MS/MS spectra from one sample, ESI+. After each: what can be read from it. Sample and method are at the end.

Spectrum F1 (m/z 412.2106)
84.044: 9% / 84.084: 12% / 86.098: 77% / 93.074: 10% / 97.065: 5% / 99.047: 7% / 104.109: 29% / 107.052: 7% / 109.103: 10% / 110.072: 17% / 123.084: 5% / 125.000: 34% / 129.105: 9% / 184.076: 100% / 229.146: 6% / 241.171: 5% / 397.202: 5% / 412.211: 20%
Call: Likely formula C17H34NO8P ([M+H]+, ion C17H35NO8P+). This scan alone may not settle the call. (p = 0.70). Elutes at 2.3 min.
Fragment ions: 84.044: C4H6NO+; 97.065: C6H9O+; 184.076: C12H10NO+; 412.211: precursor

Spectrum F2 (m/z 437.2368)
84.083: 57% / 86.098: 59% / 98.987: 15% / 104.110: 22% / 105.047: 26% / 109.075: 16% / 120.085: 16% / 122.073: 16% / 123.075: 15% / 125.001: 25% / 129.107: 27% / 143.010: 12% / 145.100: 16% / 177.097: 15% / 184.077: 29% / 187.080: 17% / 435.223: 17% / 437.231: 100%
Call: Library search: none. No confident formula. Elutes at 2.3 min.

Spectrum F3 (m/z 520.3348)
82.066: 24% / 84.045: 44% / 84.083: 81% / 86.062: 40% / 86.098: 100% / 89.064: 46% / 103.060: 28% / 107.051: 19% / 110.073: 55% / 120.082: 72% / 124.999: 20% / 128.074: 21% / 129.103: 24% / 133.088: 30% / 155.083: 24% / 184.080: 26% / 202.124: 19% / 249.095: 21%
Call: Tentative composition C22H50NO12+. This scan alone may not settle the call. Much of the strong signal is not assigned to this ion. Elutes at 2.3 min.

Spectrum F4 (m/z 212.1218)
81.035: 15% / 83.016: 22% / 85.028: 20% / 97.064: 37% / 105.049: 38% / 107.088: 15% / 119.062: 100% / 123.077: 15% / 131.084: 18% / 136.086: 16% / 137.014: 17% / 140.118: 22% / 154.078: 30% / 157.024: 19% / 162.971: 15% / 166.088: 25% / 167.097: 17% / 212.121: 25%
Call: Tentative composition C10H18N3S+. Elutes at 2.4 min.

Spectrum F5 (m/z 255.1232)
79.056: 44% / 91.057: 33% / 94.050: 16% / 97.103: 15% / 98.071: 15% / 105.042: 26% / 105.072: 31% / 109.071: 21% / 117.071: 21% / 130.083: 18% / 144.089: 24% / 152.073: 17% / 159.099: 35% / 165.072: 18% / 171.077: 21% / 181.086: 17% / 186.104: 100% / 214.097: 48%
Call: Tentative composition C13H19O5+. This spectrum alone may not be enough to confirm it. Much of the strong signal is not assigned to this ion. Elutes at 2.4 min.

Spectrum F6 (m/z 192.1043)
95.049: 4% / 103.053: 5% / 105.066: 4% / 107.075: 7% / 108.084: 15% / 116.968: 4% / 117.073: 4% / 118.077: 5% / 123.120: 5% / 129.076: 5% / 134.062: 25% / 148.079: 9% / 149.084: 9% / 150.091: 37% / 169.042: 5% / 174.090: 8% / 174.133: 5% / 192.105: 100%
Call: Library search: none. No confident formula. Precursor loses C2H5NO2 to 117.073. Elutes at 2.4 min.

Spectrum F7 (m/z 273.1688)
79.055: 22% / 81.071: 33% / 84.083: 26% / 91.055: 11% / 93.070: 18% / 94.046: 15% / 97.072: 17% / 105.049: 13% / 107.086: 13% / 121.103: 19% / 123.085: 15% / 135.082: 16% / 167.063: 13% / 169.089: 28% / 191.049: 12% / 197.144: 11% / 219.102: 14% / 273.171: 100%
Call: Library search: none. No confident formula. Small ions: 107.086 C8H11+, 93.070 C7H9+, 91.055 C7H7+, 79.055 C6H7+. Often a marker: 91.055 (benzyl or tropylium); isomers are possible. Elutes at 2.4 min.

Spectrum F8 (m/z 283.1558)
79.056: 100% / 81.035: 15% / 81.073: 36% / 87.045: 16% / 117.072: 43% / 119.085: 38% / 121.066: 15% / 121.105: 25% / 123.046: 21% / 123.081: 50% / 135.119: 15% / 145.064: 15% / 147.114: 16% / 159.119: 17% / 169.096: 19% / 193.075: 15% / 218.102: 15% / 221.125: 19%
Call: The ion is C15H23O5+. This scan alone may not settle the call. Much of the strong signal is not assigned to this ion. Elutes at 2.4 min.

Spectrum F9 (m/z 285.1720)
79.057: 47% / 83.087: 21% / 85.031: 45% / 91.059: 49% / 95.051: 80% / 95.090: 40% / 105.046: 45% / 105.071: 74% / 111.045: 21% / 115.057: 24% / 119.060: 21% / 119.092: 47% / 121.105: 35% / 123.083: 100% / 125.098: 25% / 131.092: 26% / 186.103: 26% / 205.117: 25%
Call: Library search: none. No confident formula. Small ions: 119.060 C7H7N2+, 111.045 C6H7O2+, 83.087 C6H11+. Elutes at 2.4 min.

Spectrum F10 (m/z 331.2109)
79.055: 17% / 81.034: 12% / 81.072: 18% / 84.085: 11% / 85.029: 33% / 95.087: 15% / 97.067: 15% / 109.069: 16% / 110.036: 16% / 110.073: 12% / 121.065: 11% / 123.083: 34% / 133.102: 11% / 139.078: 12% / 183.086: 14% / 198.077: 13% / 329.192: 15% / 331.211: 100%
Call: Tentative composition C17H31O6+. This spectrum alone may not be enough to confirm it. Elutes at 2.4 min.

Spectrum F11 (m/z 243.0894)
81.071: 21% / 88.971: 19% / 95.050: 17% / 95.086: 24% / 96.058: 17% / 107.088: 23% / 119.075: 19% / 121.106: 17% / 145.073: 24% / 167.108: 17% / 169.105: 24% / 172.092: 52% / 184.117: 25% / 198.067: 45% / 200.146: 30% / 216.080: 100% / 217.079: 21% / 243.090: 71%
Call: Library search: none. No confident formula. Precursor loses CH3NO to 198.067. Small ions: 95.086 C7H11+. Elutes at 2.4 min.

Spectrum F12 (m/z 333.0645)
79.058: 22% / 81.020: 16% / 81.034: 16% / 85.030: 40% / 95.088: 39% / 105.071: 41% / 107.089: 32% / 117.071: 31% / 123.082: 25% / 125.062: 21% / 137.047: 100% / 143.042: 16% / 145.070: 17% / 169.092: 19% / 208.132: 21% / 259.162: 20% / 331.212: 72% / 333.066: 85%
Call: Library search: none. No confident formula. Elutes at 2.5 min.

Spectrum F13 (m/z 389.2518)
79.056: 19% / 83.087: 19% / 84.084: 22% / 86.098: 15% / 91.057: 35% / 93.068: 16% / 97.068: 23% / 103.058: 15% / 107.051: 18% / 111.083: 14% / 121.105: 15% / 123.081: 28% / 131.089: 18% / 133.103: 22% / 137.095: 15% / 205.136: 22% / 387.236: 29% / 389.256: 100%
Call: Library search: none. No confident formula. Small ions: 123.081 C8H11O+, 83.087 C6H11+. Elutes at 2.5 min.

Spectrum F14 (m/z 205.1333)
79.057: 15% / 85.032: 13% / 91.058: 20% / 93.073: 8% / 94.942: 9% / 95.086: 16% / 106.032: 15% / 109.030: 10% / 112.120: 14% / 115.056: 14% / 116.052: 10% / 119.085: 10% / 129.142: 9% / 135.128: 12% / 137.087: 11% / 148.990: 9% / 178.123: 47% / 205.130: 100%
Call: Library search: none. No confident formula. Precursor loses HCN to 178.123. Small ions: 119.085 C9H11+, 95.086 C7H11+. Elutes at 2.5 min.

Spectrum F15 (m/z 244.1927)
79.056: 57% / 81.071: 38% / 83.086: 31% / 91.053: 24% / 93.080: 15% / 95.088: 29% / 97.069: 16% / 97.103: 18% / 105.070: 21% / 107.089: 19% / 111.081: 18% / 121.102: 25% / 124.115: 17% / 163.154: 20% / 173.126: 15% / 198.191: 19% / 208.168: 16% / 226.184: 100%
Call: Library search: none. No confident formula. Small ions: 111.081 C7H11O+, 83.086 C6H11+, 81.071 C6H9+. Elutes at 2.5 min.

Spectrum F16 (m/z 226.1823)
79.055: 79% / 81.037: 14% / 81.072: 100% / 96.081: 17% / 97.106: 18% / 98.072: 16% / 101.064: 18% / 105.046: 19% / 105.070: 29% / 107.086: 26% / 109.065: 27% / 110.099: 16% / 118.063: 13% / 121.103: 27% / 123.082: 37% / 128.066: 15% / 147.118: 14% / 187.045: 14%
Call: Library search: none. No confident formula. Small ions: 123.082 C8H11O+, 109.065 C7H9O+, 79.055 C6H7+. Elutes at 2.5 min.

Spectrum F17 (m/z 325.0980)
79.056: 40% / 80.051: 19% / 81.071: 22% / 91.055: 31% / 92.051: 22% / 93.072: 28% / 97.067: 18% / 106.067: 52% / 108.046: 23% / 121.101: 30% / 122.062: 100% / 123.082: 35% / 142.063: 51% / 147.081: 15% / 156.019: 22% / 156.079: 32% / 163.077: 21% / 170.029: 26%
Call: Tentative composition C13H17N4O4S+. This scan alone may not settle the call. Elutes at 2.6 min.

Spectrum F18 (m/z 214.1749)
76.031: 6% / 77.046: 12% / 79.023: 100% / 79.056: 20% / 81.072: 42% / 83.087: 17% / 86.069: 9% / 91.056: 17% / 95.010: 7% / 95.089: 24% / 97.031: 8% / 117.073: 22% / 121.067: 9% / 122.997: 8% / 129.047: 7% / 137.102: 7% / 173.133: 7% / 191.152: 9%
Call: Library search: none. No confident formula. Elutes at 2.6 min.

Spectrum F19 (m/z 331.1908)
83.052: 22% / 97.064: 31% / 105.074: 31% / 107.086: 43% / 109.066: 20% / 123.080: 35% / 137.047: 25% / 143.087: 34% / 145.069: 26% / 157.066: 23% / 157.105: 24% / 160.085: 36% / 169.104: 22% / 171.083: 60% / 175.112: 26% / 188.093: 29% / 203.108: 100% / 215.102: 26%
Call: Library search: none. No confident formula. Small ions: 107.086 C8H11+. Elutes at 2.6 min.

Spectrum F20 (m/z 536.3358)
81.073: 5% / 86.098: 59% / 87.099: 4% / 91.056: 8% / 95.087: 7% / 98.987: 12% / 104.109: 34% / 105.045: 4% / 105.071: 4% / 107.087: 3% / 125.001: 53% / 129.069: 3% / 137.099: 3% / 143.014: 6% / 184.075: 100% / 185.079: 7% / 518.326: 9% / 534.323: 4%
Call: The ion is C26H51NO8P+. Another ion of the same compound would help confirm this. Elutes at 2.6 min.

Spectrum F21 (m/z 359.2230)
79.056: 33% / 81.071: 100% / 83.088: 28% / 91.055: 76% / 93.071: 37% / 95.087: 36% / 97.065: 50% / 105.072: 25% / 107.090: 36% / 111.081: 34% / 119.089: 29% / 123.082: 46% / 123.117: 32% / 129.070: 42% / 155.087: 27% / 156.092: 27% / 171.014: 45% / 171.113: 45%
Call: The ion is C22H31O4+. Elutes at 2.6 min.

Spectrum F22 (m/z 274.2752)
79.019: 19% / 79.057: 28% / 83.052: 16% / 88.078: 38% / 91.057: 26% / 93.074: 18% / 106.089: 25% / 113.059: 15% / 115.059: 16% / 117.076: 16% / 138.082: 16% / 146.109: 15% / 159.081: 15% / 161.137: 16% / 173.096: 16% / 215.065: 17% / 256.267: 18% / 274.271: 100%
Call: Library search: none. No confident formula. Elutes at 2.6 min.

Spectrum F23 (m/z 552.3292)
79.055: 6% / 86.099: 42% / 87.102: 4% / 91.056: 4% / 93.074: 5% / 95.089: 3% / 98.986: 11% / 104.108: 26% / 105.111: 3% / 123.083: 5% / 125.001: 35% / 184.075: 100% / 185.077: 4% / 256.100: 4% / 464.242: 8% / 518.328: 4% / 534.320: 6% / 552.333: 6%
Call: Tentative composition C26H51NO9P+. This scan alone may not settle the call. (p = 0.75). Elutes at 2.7 min.
Fragment ions: 79.055: C6H7+; 184.075: C12H10NO+; 464.242: C21H39NO8P+; 534.320: C26H49NO8P+; 552.333: precursor

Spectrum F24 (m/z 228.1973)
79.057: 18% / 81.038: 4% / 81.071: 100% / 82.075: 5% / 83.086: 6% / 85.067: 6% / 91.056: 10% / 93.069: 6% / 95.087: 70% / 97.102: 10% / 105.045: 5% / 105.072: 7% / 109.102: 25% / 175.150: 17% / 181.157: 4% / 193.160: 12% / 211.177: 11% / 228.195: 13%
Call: The ion is C13H26NO2+. This scan alone may not settle the call. Much of the strong signal is not assigned to this ion. Elutes at 2.7 min.

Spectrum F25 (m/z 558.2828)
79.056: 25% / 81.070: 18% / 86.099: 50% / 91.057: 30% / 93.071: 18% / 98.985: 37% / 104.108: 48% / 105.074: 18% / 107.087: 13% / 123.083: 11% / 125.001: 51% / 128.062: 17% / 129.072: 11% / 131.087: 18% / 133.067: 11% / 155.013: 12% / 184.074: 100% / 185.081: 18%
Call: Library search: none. No confident formula. Small ions: 104.108 C5H14NO+, 93.071 C7H9+, 81.070 C6H9+. Often a marker: 104.108 (choline); isomers are possible. Elutes at 2.7 min.

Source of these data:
Organism or sample type: Mus musculus
Mass spectrometer: maXis
Study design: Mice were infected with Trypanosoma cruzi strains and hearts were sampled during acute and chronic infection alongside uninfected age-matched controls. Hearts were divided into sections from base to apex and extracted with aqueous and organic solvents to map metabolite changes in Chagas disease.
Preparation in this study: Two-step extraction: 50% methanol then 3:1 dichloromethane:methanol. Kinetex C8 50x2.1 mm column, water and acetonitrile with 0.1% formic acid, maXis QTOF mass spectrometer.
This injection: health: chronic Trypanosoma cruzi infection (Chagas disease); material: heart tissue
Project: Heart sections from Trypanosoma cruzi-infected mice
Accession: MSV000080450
